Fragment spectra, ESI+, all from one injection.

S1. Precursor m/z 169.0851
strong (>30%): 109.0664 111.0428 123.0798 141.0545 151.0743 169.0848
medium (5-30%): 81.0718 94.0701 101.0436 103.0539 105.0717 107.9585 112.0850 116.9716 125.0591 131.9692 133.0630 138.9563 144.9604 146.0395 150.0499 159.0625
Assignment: Composition C9H13O3+; not identified further. A better scan would help confirm this. tR 140 s.

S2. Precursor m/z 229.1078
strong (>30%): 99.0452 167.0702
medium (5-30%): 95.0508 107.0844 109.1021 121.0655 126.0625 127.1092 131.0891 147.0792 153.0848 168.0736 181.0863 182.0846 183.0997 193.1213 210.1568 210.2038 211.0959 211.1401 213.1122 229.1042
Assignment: Likely formula C11H16O5 ([M+H]+, ion C11H17O5+). tR 146 s.

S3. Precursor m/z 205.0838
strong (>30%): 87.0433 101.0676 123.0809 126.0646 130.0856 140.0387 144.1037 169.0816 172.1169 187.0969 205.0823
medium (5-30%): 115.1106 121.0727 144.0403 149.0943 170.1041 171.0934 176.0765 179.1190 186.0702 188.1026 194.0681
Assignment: Tentative composition C10H14NaO3+. A better scan would help confirm this. Much of the strong signal is not assigned to this ion. tR 145 s.

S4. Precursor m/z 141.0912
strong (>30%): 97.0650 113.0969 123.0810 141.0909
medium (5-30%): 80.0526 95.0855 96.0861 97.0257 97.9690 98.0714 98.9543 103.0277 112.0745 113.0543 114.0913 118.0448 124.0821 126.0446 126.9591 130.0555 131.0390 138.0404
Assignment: Composition C8H13O2+; not identified further. A better scan would help confirm this. Estimated probability 0.97. tR 141 s.
Annotated peaks: 95.0855 C7H11+; 97.0650 C6H9O+; 113.0969 C7H13O+; 123.0810 C8H11O+; 141.0909 C8H13O2+ precursor

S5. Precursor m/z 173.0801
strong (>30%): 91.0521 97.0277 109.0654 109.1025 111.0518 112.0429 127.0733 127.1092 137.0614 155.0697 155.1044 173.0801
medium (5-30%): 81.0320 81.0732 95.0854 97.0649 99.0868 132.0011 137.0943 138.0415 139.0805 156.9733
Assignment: Composition C8H13O4+; not identified further. A better scan would help confirm this. tR 145 s.

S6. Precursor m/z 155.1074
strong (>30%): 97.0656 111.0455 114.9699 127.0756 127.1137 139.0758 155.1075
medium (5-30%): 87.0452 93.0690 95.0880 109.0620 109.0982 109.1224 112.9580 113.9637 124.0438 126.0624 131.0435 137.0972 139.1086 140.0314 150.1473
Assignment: Composition C9H15O2+; not identified further. tR 145 s.

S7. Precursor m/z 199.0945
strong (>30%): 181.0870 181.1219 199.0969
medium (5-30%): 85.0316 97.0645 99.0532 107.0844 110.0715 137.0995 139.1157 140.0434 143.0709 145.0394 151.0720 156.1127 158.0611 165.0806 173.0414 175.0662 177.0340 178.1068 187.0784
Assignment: Fragments with one fitting formula: 143.0709 C7H11O3+. tR 139 s.

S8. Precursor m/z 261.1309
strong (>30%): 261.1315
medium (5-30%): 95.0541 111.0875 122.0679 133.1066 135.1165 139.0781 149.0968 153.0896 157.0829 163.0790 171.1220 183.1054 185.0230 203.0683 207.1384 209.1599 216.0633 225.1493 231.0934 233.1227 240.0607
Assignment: Tentative composition C10H22NaO6+. This ion alone may not settle the call. tR 143 s.

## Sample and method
Listed for the study as a whole: Homo sapiens, environmental samples
Instrument: maXis
Preparation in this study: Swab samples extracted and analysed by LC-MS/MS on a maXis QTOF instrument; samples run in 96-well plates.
Sample: material: house wall surface
Title: Amazon skin and environmental samples
